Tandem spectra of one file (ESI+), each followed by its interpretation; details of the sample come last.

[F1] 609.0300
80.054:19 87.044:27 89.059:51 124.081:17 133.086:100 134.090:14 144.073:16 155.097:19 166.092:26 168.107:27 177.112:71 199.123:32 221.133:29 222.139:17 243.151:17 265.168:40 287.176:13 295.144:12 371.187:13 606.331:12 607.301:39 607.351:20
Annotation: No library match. No confident formula. Small ions: 89.059 C4H9O2+, 87.044 C4H7O2+. Possible markers: 89.059 (polyethylene glycol unit). It comes off at 230 s.

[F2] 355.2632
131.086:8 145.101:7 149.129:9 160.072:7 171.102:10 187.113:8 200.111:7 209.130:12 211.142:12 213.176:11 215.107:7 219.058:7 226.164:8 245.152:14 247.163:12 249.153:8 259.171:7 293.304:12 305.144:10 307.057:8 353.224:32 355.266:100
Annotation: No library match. No confident formula. It comes off at 272 s.

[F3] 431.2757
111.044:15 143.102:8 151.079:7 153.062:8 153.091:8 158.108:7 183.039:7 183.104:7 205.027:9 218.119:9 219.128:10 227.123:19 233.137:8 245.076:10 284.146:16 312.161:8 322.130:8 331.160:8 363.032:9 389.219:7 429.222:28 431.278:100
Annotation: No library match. No confident formula. Small ions: 111.044 C6H7O2+. It comes off at 272 s.

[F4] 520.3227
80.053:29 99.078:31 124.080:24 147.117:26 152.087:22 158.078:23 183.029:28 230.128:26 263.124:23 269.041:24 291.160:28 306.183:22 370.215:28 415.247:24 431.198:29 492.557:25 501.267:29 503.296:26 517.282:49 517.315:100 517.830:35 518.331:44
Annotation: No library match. No confident formula. It comes off at 280 s.

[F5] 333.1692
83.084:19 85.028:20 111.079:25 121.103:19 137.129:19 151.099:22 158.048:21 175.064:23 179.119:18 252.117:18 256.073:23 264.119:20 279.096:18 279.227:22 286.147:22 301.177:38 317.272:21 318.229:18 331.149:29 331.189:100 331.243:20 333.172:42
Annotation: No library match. No confident formula. Small ions: 85.028 C4H5O2+. It comes off at 282 s.

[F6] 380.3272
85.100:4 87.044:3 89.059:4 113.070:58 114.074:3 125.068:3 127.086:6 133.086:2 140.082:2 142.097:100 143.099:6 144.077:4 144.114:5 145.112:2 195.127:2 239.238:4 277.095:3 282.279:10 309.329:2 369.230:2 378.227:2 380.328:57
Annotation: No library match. Formula candidates: C22H42N3O2+ (57% of fragment height). Top candidate: [M+H]+ of C22H41N3O2. If C22H42N3O2+: main product ions: 142.097 C6H12N3O+, 127.086 C6H11N2O+, 113.070 C5H9N2O+. It comes off at 380 s.

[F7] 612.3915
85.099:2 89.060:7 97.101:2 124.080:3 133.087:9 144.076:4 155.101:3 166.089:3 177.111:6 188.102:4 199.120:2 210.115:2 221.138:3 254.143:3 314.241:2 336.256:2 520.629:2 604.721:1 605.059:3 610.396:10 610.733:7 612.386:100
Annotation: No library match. No confident formula. Small ions: 144.076 C5H10N3O2+, 97.101 C7H13+, 89.060 C4H9O2+. Possible markers: 89.060 (polyethylene glycol unit). It comes off at 466 s.

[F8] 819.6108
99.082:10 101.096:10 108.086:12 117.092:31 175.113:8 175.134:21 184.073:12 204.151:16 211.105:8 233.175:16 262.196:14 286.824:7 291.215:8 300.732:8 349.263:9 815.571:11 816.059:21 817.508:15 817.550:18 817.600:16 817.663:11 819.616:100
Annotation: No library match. No confident formula. Small ions: 101.096 C6H13O+. It comes off at 518 s.
